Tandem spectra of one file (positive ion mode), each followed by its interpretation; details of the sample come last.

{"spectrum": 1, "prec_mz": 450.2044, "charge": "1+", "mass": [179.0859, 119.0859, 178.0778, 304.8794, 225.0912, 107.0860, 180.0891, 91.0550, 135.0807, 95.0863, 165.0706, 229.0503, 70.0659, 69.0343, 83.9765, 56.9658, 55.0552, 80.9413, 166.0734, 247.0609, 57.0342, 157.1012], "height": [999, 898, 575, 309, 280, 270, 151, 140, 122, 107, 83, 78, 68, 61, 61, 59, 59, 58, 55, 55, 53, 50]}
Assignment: By mass alone: 166.0734 C6H8N5O+, 135.0807 C9H11O+, 119.0859 C9H11+, 107.0860 C8H11+, 95.0863 C7H11+, 91.0550 C7H7+, 70.0659 C4H8N+, 69.0343 C4H5O+. No formula scored well. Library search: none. Retention time: 11.0 min. Energy setting: 55.

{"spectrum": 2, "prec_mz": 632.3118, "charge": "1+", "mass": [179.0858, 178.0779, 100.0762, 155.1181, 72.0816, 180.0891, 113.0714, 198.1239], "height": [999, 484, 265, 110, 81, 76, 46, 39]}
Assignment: By mass alone: 155.1181 C8H15N2O+, 100.0762 C5H10NO+, 72.0816 C4H10N+. No formula scored well. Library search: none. Retention time: 11.0 min. Energy setting: 55.

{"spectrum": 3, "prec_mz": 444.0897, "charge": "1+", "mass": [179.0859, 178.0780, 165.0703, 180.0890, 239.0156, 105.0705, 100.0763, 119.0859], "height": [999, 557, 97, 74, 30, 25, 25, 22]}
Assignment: No formula scored well. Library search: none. Retention time: 11.0 min. Energy setting: 55.

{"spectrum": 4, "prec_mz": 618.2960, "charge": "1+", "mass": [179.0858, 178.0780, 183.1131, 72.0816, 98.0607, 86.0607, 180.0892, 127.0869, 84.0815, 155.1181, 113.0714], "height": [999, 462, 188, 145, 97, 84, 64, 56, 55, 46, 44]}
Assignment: By mass alone: 127.0869 C6H11N2O+, 98.0607 C5H8NO+, 86.0607 C4H8NO+, 84.0815 C5H10N+, 72.0816 C4H10N+. Candidate ion formulas, none certain: C38H40N3O5+ (score 0.10, explains 87%). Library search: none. Retention time: 11.0 min. Energy setting: 55.

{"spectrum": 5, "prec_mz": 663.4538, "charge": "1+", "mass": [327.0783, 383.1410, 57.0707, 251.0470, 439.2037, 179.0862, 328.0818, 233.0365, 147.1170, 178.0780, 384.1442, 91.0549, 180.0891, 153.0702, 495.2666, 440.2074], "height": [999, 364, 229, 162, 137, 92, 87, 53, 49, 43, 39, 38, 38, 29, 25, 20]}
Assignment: Fragment formulas: 439.2037 C26H32O4P+, 251.0470 C12H12O4P+, 179.0862 C14H11+, 57.0707 C4H9+. Ion C42H64O4P+, likely [M+H]+ of C42H63O4P; structure open. Retention time: 11.0 min. Energy setting: 55.

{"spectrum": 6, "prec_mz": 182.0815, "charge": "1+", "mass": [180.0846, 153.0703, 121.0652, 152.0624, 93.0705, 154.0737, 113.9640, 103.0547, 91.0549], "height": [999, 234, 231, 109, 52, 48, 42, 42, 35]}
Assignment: Fragment formulas: 121.0652 C8H9O+, 103.0547 C8H7+, 93.0705 C7H9+. Ion formula probably C9H12NO3+. Some main peaks are unassigned, so the spectrum may be mixed. Retention time: 11.0 min. Energy setting: 55.

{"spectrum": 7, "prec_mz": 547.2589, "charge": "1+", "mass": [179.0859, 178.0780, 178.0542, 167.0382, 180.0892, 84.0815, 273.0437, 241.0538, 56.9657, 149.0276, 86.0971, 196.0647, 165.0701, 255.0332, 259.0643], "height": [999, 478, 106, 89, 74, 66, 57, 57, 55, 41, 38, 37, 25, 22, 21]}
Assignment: Main product ions: 179.0859 C14H11+, 84.0815 C5H10N+. Ion formula probably C35H35N2O4+. Retention time: 11.0 min. Energy setting: 55.

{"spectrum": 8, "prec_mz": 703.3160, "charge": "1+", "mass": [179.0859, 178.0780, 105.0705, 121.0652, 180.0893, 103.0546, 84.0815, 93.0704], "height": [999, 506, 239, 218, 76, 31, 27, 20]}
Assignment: By mass alone: 121.0652 C8H9O+, 105.0705 C8H9+. No formula scored well. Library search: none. Retention time: 11.0 min. Energy setting: 55.

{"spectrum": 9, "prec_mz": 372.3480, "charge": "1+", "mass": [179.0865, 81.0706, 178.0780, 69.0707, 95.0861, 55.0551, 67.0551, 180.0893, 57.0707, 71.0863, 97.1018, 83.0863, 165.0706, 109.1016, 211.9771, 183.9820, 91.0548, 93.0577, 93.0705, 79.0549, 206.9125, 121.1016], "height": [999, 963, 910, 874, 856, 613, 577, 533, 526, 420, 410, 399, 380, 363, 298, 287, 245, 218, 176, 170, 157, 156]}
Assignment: Fragments: 95.0861 C7H11+, 81.0706 C6H9+, 69.0707 C5H9+. Ion formula probably C22H46NO3+. Retention time: 11.1 min. Energy setting: 55.

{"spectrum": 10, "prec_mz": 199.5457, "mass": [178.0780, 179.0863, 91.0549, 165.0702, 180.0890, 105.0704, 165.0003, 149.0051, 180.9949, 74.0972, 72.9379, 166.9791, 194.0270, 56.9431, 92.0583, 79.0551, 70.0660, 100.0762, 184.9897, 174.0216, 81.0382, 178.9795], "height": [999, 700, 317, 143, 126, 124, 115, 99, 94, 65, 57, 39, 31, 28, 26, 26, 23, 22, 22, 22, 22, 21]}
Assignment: No formula scored well. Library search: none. Retention time: 11.1 min. Energy setting: 55.

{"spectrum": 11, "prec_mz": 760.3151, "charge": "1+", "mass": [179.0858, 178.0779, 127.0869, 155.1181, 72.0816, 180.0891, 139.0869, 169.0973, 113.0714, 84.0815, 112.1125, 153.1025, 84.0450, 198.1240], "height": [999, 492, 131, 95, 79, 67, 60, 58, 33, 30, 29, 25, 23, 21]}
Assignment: By mass alone: 155.1181 C8H15N2O+, 139.0869 C7H11N2O+, 127.0869 C6H11N2O+, 72.0816 C4H10N+. No formula scored well. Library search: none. Retention time: 11.1 min. Energy setting: 55.

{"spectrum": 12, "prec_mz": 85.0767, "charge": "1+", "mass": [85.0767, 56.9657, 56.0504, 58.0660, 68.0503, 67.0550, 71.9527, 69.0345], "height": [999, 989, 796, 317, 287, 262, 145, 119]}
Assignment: Precursor loses NH3 to 68.0503, HCN to 58.0660. No formula scored well. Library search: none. Retention time: 11.1 min. Energy setting: 55.

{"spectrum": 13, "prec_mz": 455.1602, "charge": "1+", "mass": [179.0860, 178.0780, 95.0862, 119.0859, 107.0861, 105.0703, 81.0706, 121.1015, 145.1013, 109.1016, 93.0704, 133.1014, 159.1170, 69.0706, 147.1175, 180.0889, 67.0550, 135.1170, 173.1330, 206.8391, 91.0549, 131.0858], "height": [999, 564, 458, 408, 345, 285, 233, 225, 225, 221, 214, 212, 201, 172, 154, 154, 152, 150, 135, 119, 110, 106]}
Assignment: By mass alone: 145.1013 C11H13+, 121.1015 C9H13+, 119.0859 C9H11+, 109.1016 C8H13+, 107.0861 C8H11+, 105.0703 C8H9+, 95.0862 C7H11+, 81.0706 C6H9+. No formula scored well. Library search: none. The spectrum may be mixed. Retention time: 11.1 min. Energy setting: 55.

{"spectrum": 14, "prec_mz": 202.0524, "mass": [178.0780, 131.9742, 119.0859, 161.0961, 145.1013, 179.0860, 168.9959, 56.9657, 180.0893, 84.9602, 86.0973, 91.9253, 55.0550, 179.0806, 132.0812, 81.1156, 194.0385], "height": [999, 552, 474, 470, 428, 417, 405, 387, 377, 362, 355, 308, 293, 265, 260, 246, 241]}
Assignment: No formula scored well. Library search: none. Retention time: 11.1 min. Energy setting: 55.

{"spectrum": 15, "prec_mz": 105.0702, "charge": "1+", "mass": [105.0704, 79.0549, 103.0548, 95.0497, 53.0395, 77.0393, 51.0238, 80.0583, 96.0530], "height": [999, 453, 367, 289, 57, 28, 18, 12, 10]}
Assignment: Assigned ions: 79.0549 C6H7+, 77.0393 C6H5+, 53.0395 C4H5+, 51.0238 C4H3+. The ion is C8H9+. Possibly formed in the source. Retention time: 11.1 min. Energy setting: 55.

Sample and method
Source: Bacteroides thetaiotaomicron
Acquired on: Thermo Q-Exactive HF
Study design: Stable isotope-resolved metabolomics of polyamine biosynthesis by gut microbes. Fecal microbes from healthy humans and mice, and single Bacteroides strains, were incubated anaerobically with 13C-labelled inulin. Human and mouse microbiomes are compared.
Run details: treatment: 13C-labelled inulin tracer; material: microbial cells; time: 24 h; method: Fmoc-derivatization-LC-HRMS; strain: ATCC 29148
Title: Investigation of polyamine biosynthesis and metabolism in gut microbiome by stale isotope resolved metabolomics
